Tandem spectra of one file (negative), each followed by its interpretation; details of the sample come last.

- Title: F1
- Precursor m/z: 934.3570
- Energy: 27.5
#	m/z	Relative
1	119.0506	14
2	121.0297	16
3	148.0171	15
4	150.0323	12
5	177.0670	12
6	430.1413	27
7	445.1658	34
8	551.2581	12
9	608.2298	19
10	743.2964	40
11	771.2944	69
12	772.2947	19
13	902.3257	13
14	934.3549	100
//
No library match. No formula scored well.

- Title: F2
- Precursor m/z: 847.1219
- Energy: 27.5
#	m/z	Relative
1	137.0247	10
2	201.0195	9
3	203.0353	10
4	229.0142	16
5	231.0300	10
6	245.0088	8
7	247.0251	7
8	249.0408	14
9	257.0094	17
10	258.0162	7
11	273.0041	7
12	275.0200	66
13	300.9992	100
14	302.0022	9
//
Ion C36H31O24-, likely [M-H]- of C36H32O24; structure open. Likely class: Tannins. Confidence 0.78.
Fragment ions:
- 137.0247: C7H5O3-
- 203.0353: C11H7O4-
- 231.0300: C12H7O5-
- 247.0251: C12H7O6-
- 249.0408: C12H9O6-
- 275.0200: C13H7O7-

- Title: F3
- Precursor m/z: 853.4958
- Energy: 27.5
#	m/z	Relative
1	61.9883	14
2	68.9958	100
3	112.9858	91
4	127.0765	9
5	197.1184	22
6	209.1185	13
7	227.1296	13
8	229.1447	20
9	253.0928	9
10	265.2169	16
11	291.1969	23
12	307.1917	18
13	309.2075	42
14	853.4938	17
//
Best ion formula, uncertain: C45H73O15-. Much of the strong signal is not assigned to this ion.

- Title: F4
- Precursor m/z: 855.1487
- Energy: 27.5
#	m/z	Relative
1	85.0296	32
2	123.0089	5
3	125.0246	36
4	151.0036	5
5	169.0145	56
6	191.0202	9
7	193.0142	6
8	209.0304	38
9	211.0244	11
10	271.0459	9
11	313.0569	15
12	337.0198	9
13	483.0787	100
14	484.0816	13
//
Best ion formula, uncertain: C35H35O25-. Confidence 0.78.
Fragment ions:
- 85.0296: C4H5O2-
- 125.0246: C6H5O3-
- 169.0145: C7H5O5-
- 191.0202: C6H7O7-
- 193.0142: C9H5O5-
- 209.0304: C6H9O8-
- 211.0244: C9H7O6-
- 271.0459: C11H11O8-
- 313.0569: C13H13O9-
- 337.0198: C14H9O10-
- 483.0787: C20H19O14-

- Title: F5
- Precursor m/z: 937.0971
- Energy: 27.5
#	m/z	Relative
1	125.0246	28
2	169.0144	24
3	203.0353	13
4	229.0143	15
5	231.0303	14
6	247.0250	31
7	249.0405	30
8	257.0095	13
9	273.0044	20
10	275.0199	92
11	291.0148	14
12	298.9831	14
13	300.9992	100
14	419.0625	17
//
Tentatively Punicafolin, O=C(OC1OC2COC(=O)c3cc(O)c(O)c(O)c3-c3c(cc(O)c(O)c3O)C(=O)OC(C2OC(=O)c2cc(O)c(O)c(O)c2)C1OC(=O)c1cc(O)c(O)c(O)c1)c1cc(O)c(O)c(O)c1 or a related isomer (C41H30O26, [M-H]-). Likely class: Tannins. Confidence 0.50.
Fragment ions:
- 125.0246: C6H5O3-
- 169.0144: C7H5O5-
- 203.0353: C11H7O4-
- 231.0303: C12H7O5-
- 247.0250: C12H7O6-
- 249.0405: C12H9O6-
- 275.0199: C13H7O7-
- 291.0148: C13H7O8-
- 419.0625: C19H15O11-

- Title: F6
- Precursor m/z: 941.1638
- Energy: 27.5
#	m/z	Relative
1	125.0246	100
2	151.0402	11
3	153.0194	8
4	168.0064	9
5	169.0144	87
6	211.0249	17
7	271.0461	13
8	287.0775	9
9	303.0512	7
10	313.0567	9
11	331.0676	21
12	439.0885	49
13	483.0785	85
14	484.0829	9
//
Ion C42H37O25-, likely [M-H]- of C42H38O25; structure open. Confidence 0.77.
Fragment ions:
- 125.0246: C6H5O3-
- 151.0402: C8H7O3-
- 153.0194: C7H5O4-
- 169.0144: C7H5O5-
- 211.0249: C9H7O6-
- 271.0461: C11H11O8-
- 287.0775: C12H15O8-
- 303.0512: C15H11O7-
- 313.0567: C13H13O9-
- 331.0676: C13H15O10-
- 439.0885: C19H19O12-
- 483.0785: C20H19O14-

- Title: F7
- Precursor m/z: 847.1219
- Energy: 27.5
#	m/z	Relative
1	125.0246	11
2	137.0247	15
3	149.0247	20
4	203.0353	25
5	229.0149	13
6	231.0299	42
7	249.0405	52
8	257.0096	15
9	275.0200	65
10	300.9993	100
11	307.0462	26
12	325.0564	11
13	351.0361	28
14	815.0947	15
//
Ion C36H31O24-, likely [M-H]- of C36H32O24; structure open. Confidence 0.74.
Fragment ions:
- 125.0246: C6H5O3-
- 137.0247: C7H5O3-
- 149.0247: C8H5O3-
- 203.0353: C11H7O4-
- 231.0299: C12H7O5-
- 249.0405: C12H9O6-
- 275.0200: C13H7O7-
- 307.0462: C14H11O8-
- 325.0564: C14H13O9-
- 351.0361: C15H11O10-
- 815.0947: C35H27O23- (CH4O lost)

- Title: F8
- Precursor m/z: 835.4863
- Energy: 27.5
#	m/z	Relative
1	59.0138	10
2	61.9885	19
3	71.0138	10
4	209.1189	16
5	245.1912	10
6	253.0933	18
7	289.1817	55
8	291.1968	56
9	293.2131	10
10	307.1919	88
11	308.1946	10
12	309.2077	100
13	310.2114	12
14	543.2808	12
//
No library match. No formula scored well. By mass alone: 71.0138 C3H3O2-, 59.0138 C2H3O2-.

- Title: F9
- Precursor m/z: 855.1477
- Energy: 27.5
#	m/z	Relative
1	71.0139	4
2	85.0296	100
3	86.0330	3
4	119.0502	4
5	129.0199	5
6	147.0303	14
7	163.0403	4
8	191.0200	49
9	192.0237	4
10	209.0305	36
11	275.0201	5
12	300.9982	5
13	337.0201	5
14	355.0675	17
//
Best ion formula, uncertain: C35H35O25-. Confidence 0.59.
Fragment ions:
- 85.0296: C4H5O2-
- 119.0502: C8H7O-
- 129.0199: C5H5O4-
- 147.0303: C5H7O5-
- 191.0200: C6H7O7-
- 209.0305: C6H9O8-
- 275.0201: C13H7O7-
- 337.0201: C14H9O10-
- 355.0675: C15H15O10-

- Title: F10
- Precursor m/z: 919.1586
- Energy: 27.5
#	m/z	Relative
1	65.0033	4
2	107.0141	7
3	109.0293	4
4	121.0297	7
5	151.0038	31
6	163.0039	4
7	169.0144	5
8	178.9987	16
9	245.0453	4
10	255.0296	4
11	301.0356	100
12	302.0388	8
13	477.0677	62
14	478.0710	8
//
Best ion formula, uncertain: C43H35O23-. Confidence 0.63.
Fragment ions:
- 65.0033: C4HO-
- 121.0297: C7H5O2-
- 169.0144: C7H5O5-
- 245.0453: C13H9O5-
- 301.0356: C15H9O7-
- 477.0677: C21H17O13-

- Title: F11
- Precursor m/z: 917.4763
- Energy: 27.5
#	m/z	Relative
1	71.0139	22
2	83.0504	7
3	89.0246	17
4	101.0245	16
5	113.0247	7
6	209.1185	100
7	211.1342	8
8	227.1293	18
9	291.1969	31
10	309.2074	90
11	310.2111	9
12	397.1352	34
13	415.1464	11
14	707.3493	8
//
Best ion formula, uncertain: C45H73O19-. Confidence 0.63.
Fragment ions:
- 71.0139: C3H3O2-
- 83.0504: C5H7O-
- 89.0246: C3H5O3-
- 101.0245: C4H5O3-
- 113.0247: C5H5O3-
- 209.1185: C12H17O3-
- 211.1342: C12H19O3-
- 227.1293: C12H19O4-
- 291.1969: C18H27O3-
- 309.2074: C18H29O4-
- 397.1352: C15H25O12-
- 415.1464: C15H27O13-
- 707.3493: C33H55O16-

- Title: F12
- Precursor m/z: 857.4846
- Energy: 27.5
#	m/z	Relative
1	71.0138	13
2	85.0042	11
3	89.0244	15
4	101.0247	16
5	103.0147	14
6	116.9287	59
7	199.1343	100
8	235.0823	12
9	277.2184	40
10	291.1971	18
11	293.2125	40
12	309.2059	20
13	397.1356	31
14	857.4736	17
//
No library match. No formula scored well. By mass alone: 101.0247 C4H5O3-, 89.0244 C3H5O3-, 71.0138 C3H3O2-.

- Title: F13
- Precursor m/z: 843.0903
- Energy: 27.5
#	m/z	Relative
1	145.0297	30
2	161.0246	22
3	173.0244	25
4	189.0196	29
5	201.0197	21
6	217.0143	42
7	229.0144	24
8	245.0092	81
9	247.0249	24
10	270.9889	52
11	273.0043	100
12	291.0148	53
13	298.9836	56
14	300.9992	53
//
Ion C36H27O24-, likely [M-H]- of C36H28O24; structure open. Likely class: Tannins. Confidence 0.85.
Fragment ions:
- 145.0297: C9H5O2-
- 161.0246: C9H5O3-
- 247.0249: C12H7O6-
- 291.0148: C13H7O8-

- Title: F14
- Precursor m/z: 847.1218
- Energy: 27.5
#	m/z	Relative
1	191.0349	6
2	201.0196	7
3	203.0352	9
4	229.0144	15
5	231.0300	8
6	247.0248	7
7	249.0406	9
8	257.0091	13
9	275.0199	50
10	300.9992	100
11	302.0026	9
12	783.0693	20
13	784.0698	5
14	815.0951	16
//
Ion C36H31O24-, likely [M-H]- of C36H32O24; structure open. Likely class: Tannins. Confidence 0.78.
Fragment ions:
- 191.0349: C10H7O4-
- 203.0352: C11H7O4-
- 231.0300: C12H7O5-
- 247.0248: C12H7O6-
- 249.0406: C12H9O6-
- 275.0199: C13H7O7-
- 783.0693: C34H23O22- (C2H8O2 lost)
- 815.0951: C35H27O23- (CH4O lost)

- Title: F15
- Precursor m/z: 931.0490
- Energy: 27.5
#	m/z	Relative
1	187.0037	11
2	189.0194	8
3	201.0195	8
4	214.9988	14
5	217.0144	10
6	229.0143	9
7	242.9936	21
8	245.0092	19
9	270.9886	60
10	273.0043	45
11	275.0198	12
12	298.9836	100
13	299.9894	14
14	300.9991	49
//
Ion C41H23O26-, likely [M-H]- of C41H24O26; structure open. Confidence 0.76.
Fragment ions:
- 275.0198: C13H7O7-

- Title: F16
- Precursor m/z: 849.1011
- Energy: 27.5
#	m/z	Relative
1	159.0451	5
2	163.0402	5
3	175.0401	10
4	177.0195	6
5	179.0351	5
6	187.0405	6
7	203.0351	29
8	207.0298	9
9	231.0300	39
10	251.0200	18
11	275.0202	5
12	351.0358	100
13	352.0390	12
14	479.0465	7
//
Ion C35H29O25-, likely [M-H]- of C35H30O25; structure open. Confidence 0.85.
Fragment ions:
- 159.0451: C10H7O2-
- 163.0402: C9H7O3-
- 175.0401: C10H7O3-
- 177.0195: C9H5O4-
- 179.0351: C9H7O4-
- 187.0405: C11H7O3-
- 203.0351: C11H7O4-
- 207.0298: C10H7O5-
- 231.0300: C12H7O5-
- 251.0200: C11H7O7-
- 275.0202: C13H7O7-
- 351.0358: C15H11O10-
- 479.0465: C20H15O14-

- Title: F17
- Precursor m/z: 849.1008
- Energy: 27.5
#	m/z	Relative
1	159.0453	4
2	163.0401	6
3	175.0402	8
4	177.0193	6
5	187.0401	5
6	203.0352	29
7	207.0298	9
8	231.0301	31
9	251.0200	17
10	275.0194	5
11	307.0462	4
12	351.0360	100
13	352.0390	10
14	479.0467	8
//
Ion C35H29O25-, likely [M-H]- of C35H30O25; structure open. Confidence 0.85.
Fragment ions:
- 159.0453: C10H7O2-
- 163.0401: C9H7O3-
- 175.0402: C10H7O3-
- 177.0193: C9H5O4-
- 187.0401: C11H7O3-
- 203.0352: C11H7O4-
- 207.0298: C10H7O5-
- 231.0301: C12H7O5-
- 251.0200: C11H7O7-
- 275.0194: C13H7O7-
- 307.0462: C14H11O8-
- 351.0360: C15H11O10-
- 479.0467: C20H15O14-

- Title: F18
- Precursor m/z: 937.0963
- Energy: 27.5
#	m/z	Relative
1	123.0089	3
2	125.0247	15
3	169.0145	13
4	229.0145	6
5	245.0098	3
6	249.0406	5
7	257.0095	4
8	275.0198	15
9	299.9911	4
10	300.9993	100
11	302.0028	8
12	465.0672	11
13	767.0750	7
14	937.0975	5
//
Tentatively Tellimagrandin II, O=C(OC1OC2COC(=O)c3cc(O)c(O)c(O)c3-c3c(cc(O)c(O)c3O)C(=O)OC2C(OC(=O)c2cc(O)c(O)c(O)c2)C1OC(=O)c1cc(O)c(O)c(O)c1)c1cc(O)c(O)c(O)c1 or a related isomer (C41H30O26, [M-H]-). Likely class: Tannins. Confidence 0.51.
Chance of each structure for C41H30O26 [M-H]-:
- Tellimagrandin II, O=C(OC1OC2COC(=O)c3cc(O)c(O)c(O)c3-c3c(cc(O)c(O)c3O)C(=O)OC2C(OC(=O)c2cc(O)c(O)c(O)c2)C1OC(=O)c1cc(O)c(O)c(O)c1)c1cc(O)c(O)c(O)c1: 14%
- something else: 86%
Fragment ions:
- 125.0247: C6H5O3-
- 169.0145: C7H5O5-
- 249.0406: C12H9O6-
- 275.0198: C13H7O7-
- 465.0672: C20H17O13-
- 767.0750: C34H23O21- (C7H6O5 lost)
- 937.0975: precursor

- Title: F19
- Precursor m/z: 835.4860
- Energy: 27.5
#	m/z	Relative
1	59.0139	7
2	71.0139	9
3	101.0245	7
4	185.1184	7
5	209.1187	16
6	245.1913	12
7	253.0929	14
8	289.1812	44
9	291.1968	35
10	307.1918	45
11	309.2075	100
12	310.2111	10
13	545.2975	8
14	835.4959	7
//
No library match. No formula scored well. By mass alone: 101.0245 C4H5O3-, 71.0139 C3H3O2-, 59.0139 C2H3O2-.

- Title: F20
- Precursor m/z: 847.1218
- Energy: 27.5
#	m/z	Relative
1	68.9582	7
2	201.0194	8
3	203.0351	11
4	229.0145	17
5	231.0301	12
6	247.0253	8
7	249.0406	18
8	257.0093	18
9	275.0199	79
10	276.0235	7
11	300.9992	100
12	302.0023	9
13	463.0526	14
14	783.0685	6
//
Ion C36H31O24-, likely [M-H]- of C36H32O24; structure open. Likely class: Tannins. Confidence 0.78.
Fragment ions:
- 203.0351: C11H7O4-
- 231.0301: C12H7O5-
- 247.0253: C12H7O6-
- 249.0406: C12H9O6-
- 275.0199: C13H7O7-
- 463.0526: C20H15O13-
- 783.0685: C34H23O22- (C2H8O2 lost)

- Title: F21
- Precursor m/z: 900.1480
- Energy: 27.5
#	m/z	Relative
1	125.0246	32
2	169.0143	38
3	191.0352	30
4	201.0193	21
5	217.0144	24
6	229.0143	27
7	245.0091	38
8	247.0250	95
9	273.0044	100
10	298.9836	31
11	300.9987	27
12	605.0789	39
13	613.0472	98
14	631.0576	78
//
Ion C39H34NO24-, likely [M-H]- of C39H35NO24; structure open. Confidence 0.76.
Fragment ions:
- 125.0246: C6H5O3-
- 169.0143: C7H5O5-
- 191.0352: C10H7O4-
- 247.0250: C12H7O6-
- 605.0789: C26H21O17-
- 613.0472: C27H17O17-
- 631.0576: C27H19O18-

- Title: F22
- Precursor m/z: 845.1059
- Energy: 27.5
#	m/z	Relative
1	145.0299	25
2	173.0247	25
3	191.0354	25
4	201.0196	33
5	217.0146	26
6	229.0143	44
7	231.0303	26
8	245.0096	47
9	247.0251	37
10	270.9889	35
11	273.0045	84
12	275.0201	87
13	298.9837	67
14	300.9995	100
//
Best ion formula, uncertain: C36H29O24-. Likely class: Tannins. Confidence 0.78.
Fragment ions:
- 145.0299: C9H5O2-
- 191.0354: C10H7O4-
- 231.0303: C12H7O5-
- 247.0251: C12H7O6-
- 275.0201: C13H7O7-

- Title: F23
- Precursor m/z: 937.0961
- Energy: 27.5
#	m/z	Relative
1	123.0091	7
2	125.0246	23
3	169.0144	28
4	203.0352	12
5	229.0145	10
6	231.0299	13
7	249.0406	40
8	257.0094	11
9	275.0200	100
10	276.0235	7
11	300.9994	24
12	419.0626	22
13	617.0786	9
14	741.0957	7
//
Tentatively Punicafolin, O=C(OC1OC2COC(=O)c3cc(O)c(O)c(O)c3-c3c(cc(O)c(O)c3O)C(=O)OC(C2OC(=O)c2cc(O)c(O)c(O)c2)C1OC(=O)c1cc(O)c(O)c(O)c1)c1cc(O)c(O)c(O)c1 or a related isomer (C41H30O26, [M-H]-). Likely class: Tannins. Confidence 0.50.
Fragment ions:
- 125.0246: C6H5O3-
- 169.0144: C7H5O5-
- 203.0352: C11H7O4-
- 231.0299: C12H7O5-
- 249.0406: C12H9O6-
- 275.0200: C13H7O7-
- 419.0626: C19H15O11-
- 617.0786: C27H21O17-
- 741.0957: C33H25O20- (C8H4O6 lost)

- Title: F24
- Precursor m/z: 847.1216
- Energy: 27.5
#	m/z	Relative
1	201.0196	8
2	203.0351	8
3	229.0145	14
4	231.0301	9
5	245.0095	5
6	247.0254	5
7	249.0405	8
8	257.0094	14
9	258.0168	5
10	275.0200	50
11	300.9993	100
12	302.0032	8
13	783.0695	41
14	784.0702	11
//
Ion C36H31O24-, likely [M-H]- of C36H32O24; structure open. Likely class: Tannins. Confidence 0.78.
Fragment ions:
- 203.0351: C11H7O4-
- 231.0301: C12H7O5-
- 247.0254: C12H7O6-
- 249.0405: C12H9O6-
- 275.0200: C13H7O7-
- 783.0695: C34H23O22- (C2H8O2 lost)

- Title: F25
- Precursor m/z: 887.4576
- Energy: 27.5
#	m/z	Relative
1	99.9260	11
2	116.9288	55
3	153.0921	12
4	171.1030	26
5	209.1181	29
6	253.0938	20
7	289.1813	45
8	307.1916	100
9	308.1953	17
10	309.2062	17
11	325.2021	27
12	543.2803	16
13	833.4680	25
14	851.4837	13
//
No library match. No formula scored well. By mass alone: 171.1030 C9H15O3-.

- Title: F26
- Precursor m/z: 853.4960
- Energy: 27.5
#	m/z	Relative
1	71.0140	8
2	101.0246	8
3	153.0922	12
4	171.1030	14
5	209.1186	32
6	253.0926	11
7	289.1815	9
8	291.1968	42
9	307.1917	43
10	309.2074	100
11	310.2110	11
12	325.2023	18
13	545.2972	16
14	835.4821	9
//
Tentatively the lipid MGDG 36:6;O5 (C45H74O15, [M-H]-). Confidence 0.51.
Fragment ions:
- 71.0140: C3H3O2-
- 101.0246: C4H5O3-
- 153.0922: C9H13O2-
- 171.1030: C9H15O3-
- 209.1186: C12H17O3-
- 253.0926: C9H17O8-
- 289.1815: C18H25O3-
- 291.1968: C18H27O3-
- 307.1917: C18H27O4-
- 309.2074: C18H29O4-
- 325.2023: C18H29O5-
- 545.2972: C27H45O11-

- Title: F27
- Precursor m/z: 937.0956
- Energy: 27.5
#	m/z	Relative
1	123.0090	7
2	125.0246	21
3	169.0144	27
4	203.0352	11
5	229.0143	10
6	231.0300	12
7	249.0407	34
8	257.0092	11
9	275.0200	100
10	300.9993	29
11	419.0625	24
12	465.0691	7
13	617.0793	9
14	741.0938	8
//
Tentatively Punicafolin, O=C(OC1OC2COC(=O)c3cc(O)c(O)c(O)c3-c3c(cc(O)c(O)c3O)C(=O)OC(C2OC(=O)c2cc(O)c(O)c(O)c2)C1OC(=O)c1cc(O)c(O)c(O)c1)c1cc(O)c(O)c(O)c1 or a related isomer (C41H30O26, [M-H]-). Likely class: Tannins. Confidence 0.50.
Fragment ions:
- 125.0246: C6H5O3-
- 169.0144: C7H5O5-
- 203.0352: C11H7O4-
- 231.0300: C12H7O5-
- 249.0407: C12H9O6-
- 275.0200: C13H7O7-
- 419.0625: C19H15O11-
- 465.0691: C20H17O13-
- 617.0793: C27H21O17-
- 741.0938: C33H25O20- (C8H4O6 lost)

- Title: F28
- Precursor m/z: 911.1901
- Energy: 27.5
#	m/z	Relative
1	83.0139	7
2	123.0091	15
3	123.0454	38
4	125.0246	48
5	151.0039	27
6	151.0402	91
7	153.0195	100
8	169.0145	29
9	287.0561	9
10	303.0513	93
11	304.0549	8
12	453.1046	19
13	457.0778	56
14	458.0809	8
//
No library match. No formula scored well. By mass alone: 125.0246 C6H5O3-, 123.0454 C7H7O2-, 83.0139 C4H3O2-.

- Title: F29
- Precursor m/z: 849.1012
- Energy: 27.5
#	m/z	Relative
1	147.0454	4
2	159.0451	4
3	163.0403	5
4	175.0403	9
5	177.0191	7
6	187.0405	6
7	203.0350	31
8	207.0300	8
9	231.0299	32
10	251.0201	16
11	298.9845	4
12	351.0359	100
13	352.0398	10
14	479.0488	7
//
Ion C35H29O25-, likely [M-H]- of C35H30O25; structure open. Confidence 0.85.
Fragment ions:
- 147.0454: C9H7O2-
- 163.0403: C9H7O3-
- 175.0403: C10H7O3-
- 177.0191: C9H5O4-
- 187.0405: C11H7O3-
- 203.0350: C11H7O4-
- 207.0300: C10H7O5-
- 231.0299: C12H7O5-
- 251.0201: C11H7O7-
- 351.0359: C15H11O10-
- 479.0488: C20H15O14-

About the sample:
Species named by the depositors: Persicaria chinensis
Acquired on: Q Exactive
Title: Reference metabolome of Persicaria chinensis, several tissues, redundant spectra removed
